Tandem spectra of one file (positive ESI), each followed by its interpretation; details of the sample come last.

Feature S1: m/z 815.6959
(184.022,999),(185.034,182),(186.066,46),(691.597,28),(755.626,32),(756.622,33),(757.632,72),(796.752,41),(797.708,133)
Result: Ion formula probably C47H94N2O6P+. The selected precursor is its M+2 isotope peak. RT = 23.5 min

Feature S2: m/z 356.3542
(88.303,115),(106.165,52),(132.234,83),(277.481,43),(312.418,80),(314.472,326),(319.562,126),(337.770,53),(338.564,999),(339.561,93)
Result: Composition C22H46NO2+; not identified further. Much of the strong signal is not assigned to this ion. RT = 23.6 min

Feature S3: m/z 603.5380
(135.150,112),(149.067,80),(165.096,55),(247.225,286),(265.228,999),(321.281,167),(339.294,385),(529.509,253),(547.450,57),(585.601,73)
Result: Ion formula probably C39H71O4+. Much of the strong signal is not assigned to this ion. RT = 23.6 min

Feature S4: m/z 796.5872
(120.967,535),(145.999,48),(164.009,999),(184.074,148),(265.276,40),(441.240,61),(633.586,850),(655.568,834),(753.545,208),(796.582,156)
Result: Ion formula probably C43H84NNaO8P+. Likely class: Glycerophospholipids. RT = 23.6 min.
Annotated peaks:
- m/z 145.999 C2H6NNaO3P+
- m/z 164.009 C2H8NNaO4P+
- m/z 441.240 C21H39NaO6P+
- m/z 633.586 C41H77O4+
- m/z 655.568 C41H76NaO4+
- m/z 753.545 C41H79NaO8P+
- m/z 796.582 precursor

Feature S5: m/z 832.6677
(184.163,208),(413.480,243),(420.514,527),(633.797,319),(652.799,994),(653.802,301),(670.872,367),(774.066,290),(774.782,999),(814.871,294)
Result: Ion formula probably C48H91NNaO8+. This ion alone may not settle the call. RT = 23.6 min

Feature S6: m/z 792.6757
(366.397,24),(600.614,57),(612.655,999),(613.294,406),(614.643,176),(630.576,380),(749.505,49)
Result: Composition C48H90NO7+; not identified further. This scan alone may not settle the call. RT = 23.7 min

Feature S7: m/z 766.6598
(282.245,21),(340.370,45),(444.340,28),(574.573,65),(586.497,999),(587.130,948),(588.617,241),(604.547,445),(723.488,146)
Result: Ion formula probably C46H88NO7+. This scan alone may not settle the call. Much of the strong signal is not assigned to this ion. RT = 23.7 min

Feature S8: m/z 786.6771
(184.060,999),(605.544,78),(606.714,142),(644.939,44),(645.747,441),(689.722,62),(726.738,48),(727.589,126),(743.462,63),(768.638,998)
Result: Ion formula probably C46H90NO8+. The selected precursor is its M+2 isotope peak. RT = 23.8 min

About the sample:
Species: Homo sapiens
Instrument: LTQ Orbitrap Velos
Preparation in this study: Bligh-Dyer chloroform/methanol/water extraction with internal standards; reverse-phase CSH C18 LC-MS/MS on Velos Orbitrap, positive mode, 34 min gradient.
Material: cells
Time: 48 h
Strain: HEK293T
Data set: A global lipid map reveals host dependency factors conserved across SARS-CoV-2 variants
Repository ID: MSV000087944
